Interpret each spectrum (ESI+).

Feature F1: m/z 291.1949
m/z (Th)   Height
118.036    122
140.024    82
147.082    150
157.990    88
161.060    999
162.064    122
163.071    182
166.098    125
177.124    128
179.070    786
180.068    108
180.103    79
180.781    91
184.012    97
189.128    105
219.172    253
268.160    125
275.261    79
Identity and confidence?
[M+H]+ of C18H26O3; a weak lead is Octinoxate, CCCCC(CC)COC(=O)C=Cc1ccc(OC)cc1 or something close to it. Confidence 0.67. It comes off at 7.3 min.
Ranked candidates for C18H26O3 [M+H]+: Octinoxate, CCCCC(CC)COC(=O)C=Cc1ccc(OC)cc1 (0.44) | octyl 3-(4-methoxyphenyl)prop-2-enoate, CCCCCCCCOC(=O)C=Cc1ccc(OC)cc1 (0.09) | something else (0.47)

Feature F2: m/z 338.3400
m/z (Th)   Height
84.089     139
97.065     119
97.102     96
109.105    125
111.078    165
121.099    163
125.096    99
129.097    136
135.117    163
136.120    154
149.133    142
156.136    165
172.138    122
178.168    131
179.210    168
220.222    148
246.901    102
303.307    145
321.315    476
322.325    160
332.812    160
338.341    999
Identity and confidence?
Ion formula probably C22H44NO+. This scan alone may not settle the call. It comes off at 8.6 min.

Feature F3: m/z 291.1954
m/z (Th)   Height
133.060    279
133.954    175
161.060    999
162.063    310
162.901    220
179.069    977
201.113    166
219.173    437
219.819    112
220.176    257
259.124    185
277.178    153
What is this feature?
Ion formula probably C18H27O3+. This spectrum alone may not be enough to confirm it. It comes off at 7.8 min.

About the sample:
Sample origin: Pan troglodytes
Acquired on: maXis
Preparation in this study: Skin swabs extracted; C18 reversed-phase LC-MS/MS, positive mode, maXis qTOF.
Run details: material: skin swab; method: C18 reversed-phase, positive mode, maXis
Project: Skin of the Hadza - C18-LC-MS/MS Positive Polarity
Repository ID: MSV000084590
